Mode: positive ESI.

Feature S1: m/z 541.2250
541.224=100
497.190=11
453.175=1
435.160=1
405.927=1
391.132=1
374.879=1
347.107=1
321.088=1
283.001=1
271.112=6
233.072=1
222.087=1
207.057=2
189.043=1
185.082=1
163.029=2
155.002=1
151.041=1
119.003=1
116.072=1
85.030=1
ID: Tentative composition C21H42KO13+. This ion alone may not settle the call. Observed at 2.0 min.

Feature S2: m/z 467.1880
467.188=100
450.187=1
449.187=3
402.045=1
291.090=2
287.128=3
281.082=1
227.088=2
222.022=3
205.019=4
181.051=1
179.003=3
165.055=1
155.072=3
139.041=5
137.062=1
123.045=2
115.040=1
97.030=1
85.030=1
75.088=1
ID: The ion is C21H32NaO10+. This ion alone may not settle the call. Observed at 1.6 min.

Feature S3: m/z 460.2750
383.190=15
347.169=29 C14H25N3O7+•
303.143=13 C14H23O7+
277.127=12
265.143=31 C15H21O4+
261.133=11 C12H21O6+
259.117=38 C12H19O6+
241.107=11 C12H17O5+
239.149=20 C10H23O6+
215.091=63 C10H15O5+
197.081=14 C10H13O4+
195.123=10 C8H19O5+
175.099=16 C9H11N4+
171.065=35 C8H11O4+
153.055=44 C8H9O3+
151.096=100 C6H15O4+
141.056=18
133.086=66 C6H13O3+
131.070=30 C6H11O3+
127.041=17
125.060=17 C7H9O2+
117.055=10 C5H9O3+
109.029=31 C6H5O2+
107.071=26 C4H11O3+
97.029=30 C5H5O2+
89.060=84 C4H9O2+
87.045=31 C4H7O2+
81.034=14 C5H5O+
ID: Likely formula C20H37N5O7 ([M+H]+, ion C20H38N5O7+). This scan alone may not settle the call. Observed at 1.7 min.

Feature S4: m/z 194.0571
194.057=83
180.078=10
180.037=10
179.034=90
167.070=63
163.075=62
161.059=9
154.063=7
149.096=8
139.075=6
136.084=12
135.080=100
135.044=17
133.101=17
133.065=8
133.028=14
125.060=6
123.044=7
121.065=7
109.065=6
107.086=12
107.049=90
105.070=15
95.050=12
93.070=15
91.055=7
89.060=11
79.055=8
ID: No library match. No confident formula. By mass alone: 125.060 C7H9O2+, 123.044 C7H7O2+, 121.065 C8H9O+, 95.050 C6H7O+, 91.055 C7H7+, 89.060 C4H9O2+, 79.055 C6H7+. Observed at 1.9 min.

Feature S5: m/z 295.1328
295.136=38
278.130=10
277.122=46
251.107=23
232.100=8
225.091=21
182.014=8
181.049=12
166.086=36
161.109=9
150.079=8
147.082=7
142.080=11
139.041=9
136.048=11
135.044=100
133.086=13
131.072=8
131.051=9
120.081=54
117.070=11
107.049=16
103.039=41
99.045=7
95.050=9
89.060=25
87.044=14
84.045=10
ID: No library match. No confident formula. Mass differences fit H2O to 277.122. By mass alone: 133.086 C6H13O3+, 120.081 C8H10N+, 117.070 C9H9+, 107.049 C7H7O+, 103.039 C4H7O3+, 89.060 C4H9O2+, 87.044 C4H7O2+, 84.045 C4H6NO+. Observed at 1.7 min.

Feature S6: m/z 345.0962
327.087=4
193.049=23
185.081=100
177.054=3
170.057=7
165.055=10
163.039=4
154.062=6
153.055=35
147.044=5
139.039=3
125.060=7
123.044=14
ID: Likely formula C18H16O7 ([M+H]+, ion C18H17O7+). Observed at 1.7 min.

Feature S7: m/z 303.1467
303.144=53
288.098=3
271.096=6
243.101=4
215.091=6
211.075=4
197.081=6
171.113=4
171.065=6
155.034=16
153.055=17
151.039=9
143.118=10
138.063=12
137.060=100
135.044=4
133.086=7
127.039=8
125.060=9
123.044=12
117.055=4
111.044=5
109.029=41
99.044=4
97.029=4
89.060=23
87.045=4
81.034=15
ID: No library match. Ranked ion formulas (unconfirmed): C13H24N2O4P+ (88% of fragment height). By mass alone: 127.039 C6H7O3+, 125.060 C7H9O2+, 123.044 C7H7O2+, 111.044 C6H7O2+, 109.029 C6H5O2+, 89.060 C4H9O2+, 81.034 C5H5O+. Observed at 1.8 min.

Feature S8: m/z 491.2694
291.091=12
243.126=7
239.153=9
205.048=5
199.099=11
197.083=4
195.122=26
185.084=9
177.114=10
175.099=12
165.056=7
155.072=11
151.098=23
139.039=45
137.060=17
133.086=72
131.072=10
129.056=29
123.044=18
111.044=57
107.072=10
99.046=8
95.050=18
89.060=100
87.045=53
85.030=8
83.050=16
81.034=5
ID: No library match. No confident formula. By mass alone: 139.039 C7H7O3+, 133.086 C6H13O3+, 123.044 C7H7O2+, 111.044 C6H7O2+, 95.050 C6H7O+, 89.060 C4H9O2+, 87.045 C4H7O2+, 83.050 C5H7O+. Observed at 1.7 min.

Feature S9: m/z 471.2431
348.173=6
347.170=27
304.147=9
303.143=51
260.121=9
259.117=58 C12H19O6+
241.106=7
229.107=10 C11H17O5+
215.091=36 C10H15O5+
197.081=16 C10H13O4+
195.123=11 C8H19O5+
185.081=26 C9H13O4+
177.112=7 C8H17O4+
175.096=7 C8H15O4+
171.065=30 C8H11O4+
154.058=9
153.055=100 C8H9O3+
141.055=23 C7H9O3+
133.086=64 C6H13O3+
129.055=6 C6H9O3+
127.039=21 C6H7O3+
125.060=29 C7H9O2+
109.029=40 C6H5O2+
99.044=10 C5H7O2+
97.029=28 C5H5O2+
89.060=80 C4H9O2+
87.045=22 C4H7O2+
81.034=31 C5H5O+
ID: Likely formula C20H38O12 ([M+H]+, ion C20H39O12+). Observed at 2.0 min.

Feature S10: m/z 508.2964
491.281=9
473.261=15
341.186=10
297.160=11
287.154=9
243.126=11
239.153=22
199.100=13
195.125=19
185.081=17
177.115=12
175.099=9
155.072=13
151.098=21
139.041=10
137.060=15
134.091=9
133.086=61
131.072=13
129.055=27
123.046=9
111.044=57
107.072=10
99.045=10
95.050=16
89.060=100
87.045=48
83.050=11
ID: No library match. No confident formula. Mass differences fit H2O + NH3 to 473.261. By mass alone: 133.086 C6H13O3+, 129.055 C6H9O3+, 111.044 C6H7O2+, 95.050 C6H7O+, 89.060 C4H9O2+, 87.045 C4H7O2+. Observed at 1.7 min.

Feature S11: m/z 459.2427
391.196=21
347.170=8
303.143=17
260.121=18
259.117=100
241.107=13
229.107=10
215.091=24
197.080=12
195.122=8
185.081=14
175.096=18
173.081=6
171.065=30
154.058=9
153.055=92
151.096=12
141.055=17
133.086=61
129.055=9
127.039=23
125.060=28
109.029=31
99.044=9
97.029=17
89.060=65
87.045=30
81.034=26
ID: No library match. No confident formula. By mass alone: 141.055 C7H9O3+, 133.086 C6H13O3+, 129.055 C6H9O3+, 127.039 C6H7O3+, 125.060 C7H9O2+, 109.029 C6H5O2+, 99.044 C5H7O2+, 97.029 C5H5O2+, 89.060 C4H9O2+, 87.045 C4H7O2+, 81.034 C5H5O+. Observed at 1.9 min.

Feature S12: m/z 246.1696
246.174=19
227.085=28
217.125=7
202.147=6
199.112=9
189.094=6
188.110=7
188.073=26
183.102=40 C10H15O3+ (C2H9NO lost)
167.109=7
165.091=16 C10H13O2+ (C2H11NO2 lost)
156.140=7
153.020=8
147.082=6
146.060=12
137.061=8
132.104=6
125.061=6
124.087=29
123.081=10 C8H11O+
109.066=10
95.087=6
95.051=9
87.101=11
86.097=100 C5H12N+
85.030=21
83.050=7
81.071=6
ID: Tentative composition C12H24NO4+. Class: Carboxylic acids and derivatives. Observed at 1.6 min.

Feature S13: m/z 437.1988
437.199=100 C17H34NaO11+ precursor
406.176=3
405.173=14 C16H30NaO10+ (CH4O lost)
299.110=1
227.085=1
ID: Likely formula C17H34O11 ([M+Na]+, ion C17H34NaO11+). This ion alone may not settle the call. Observed at 1.7 min.

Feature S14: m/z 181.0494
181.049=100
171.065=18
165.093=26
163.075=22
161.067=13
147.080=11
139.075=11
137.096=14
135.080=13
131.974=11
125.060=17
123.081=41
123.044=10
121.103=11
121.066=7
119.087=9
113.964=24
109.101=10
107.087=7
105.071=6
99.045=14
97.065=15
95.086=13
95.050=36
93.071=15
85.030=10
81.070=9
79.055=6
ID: The ion is C9H9O4+. Possibly formed in the source. Some main peaks are unassigned, so the spectrum may be mixed. Observed at 1.8 min.

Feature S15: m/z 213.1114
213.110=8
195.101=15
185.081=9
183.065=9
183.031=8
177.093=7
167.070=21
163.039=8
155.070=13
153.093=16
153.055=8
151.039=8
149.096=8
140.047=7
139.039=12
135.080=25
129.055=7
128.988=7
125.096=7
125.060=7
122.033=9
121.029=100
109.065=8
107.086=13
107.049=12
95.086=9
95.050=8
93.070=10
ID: Tentative composition C11H17O4+. Some main peaks are unassigned, so the spectrum may be mixed. Observed at 1.7 min.

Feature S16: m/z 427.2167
303.143=29
260.121=11
259.117=68
229.107=18 C11H17O5+
217.107=7 C10H17O5+
216.095=6
215.091=54 C10H15O5+
197.081=11 C10H13O4+
195.122=12 C8H19O5+
185.081=49 C9H13O4+
177.112=7 C8H17O4+
173.081=10 C8H13O4+
171.065=38 C8H11O4+
154.058=10
153.054=100 C8H9O3+
141.054=35 C7H9O3+
133.086=71 C6H13O3+
129.055=14 C6H9O3+
127.039=30 C6H7O3+
125.060=38 C7H9O2+
113.060=7 C6H9O2+
109.029=25 C6H5O2+
99.044=14 C5H7O2+
97.029=42 C5H5O2+
89.060=79 C4H9O2+
87.045=21 C4H7O2+
85.029=7 C4H5O2+
81.034=29 C5H5O+
ID: Likely formula C18H34O11 ([M+H]+, ion C18H35O11+). Observed at 1.8 min.

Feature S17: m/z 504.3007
427.217=21 C18H35O11+ (C3H11NO lost)
304.147=9
303.143=42
273.133=10 C13H21O6+
260.121=16
259.117=100 C12H19O6+
241.106=8 C12H17O5+
239.148=9 C10H23O6+
229.107=28 C11H17O5+
215.091=50 C10H15O5+
197.081=11 C10H13O4+
195.122=38 C8H19O5+
185.081=32 C9H13O4+
177.112=15 C8H17O4+
171.065=32 C8H11O4+
153.054=54 C8H9O3+
151.096=11 C6H15O4+
141.054=19 C7H9O3+
133.086=91 C6H13O3+
129.055=11 C6H9O3+
127.039=15 C6H7O3+
125.060=20 C7H9O2+
109.029=18 C6H5O2+
99.044=8 C5H7O2+
97.029=19 C5H5O2+
89.060=72 C4H9O2+
87.045=15 C4H7O2+
81.034=12 C5H5O+
ID: Likely formula C21H42O12 ([M+NH4]+, ion C21H46NO12+). Observed at 1.8 min.

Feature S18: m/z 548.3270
471.244=13 C20H39O12+ (C3H11NO lost)
348.173=10
347.170=49
304.147=13
303.143=69
273.133=17 C13H21O6+
260.121=10
259.117=64 C12H19O6+
241.107=13 C12H17O5+
239.149=21 C10H23O6+
229.107=16 C11H17O5+
215.091=35 C10H15O5+
197.081=14 C10H13O4+
195.123=28 C8H19O5+
185.081=24 C9H13O4+
177.112=32 C8H17O4+
171.065=33 C8H11O4+
153.055=70 C8H9O3+
141.055=15 C7H9O3+
133.086=88 C6H13O3+
127.039=13 C6H7O3+
125.060=24 C7H9O2+
109.029=33 C6H5O2+
99.044=9 C5H7O2+
97.029=22 C5H5O2+
89.060=100 C4H9O2+
87.045=19 C4H7O2+
81.034=14 C5H5O+
ID: Likely formula C23H46O13 ([M+NH4]+, ion C23H50NO13+). Observed at 2.0 min.

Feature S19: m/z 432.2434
383.191=7 C16H31O10+ (CH7NO lost)
347.170=15 C16H27O8+ (CH11NO3 lost)
277.133=9
259.118=20
229.111=8
215.091=24 C10H15O5+
195.123=28 C8H19O5+
185.081=12 C9H13O4+
177.115=7
171.065=29 C8H11O4+
153.057=29 C11H7N+•
152.102=8
151.096=100 C6H15O4+
141.055=12 C7H9O3+
139.039=8 C7H7O3+
133.086=37 C6H13O3+
131.072=8
129.054=7 C6H9O3+
127.039=18 C6H7O3+
125.061=17
109.029=17 C6H5O2+
107.071=30 C4H11O3+
99.045=8
97.029=29 C5H5O2+
89.060=83 C4H9O2+
87.045=17
85.029=10 C4H5O2+
81.034=11 C5H5O+
ID: Tentative composition C17H38NO11+. This ion alone may not settle the call. Observed at 1.7 min.

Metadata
Sample origin: Homo sapiens
Instrument: Q Exactive
Preparation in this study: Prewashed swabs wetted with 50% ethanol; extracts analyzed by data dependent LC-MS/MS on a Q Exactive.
Study design: Skin and clothing surfaces of volunteers were swabbed to map the chemicals found on the body and belongings. Samples from head, hands, face, pants and shoes were collected from several volunteers and analyzed by untargeted MS/MS.
Extract: 50% ethanol swab
Material: skin and surface swab
Title: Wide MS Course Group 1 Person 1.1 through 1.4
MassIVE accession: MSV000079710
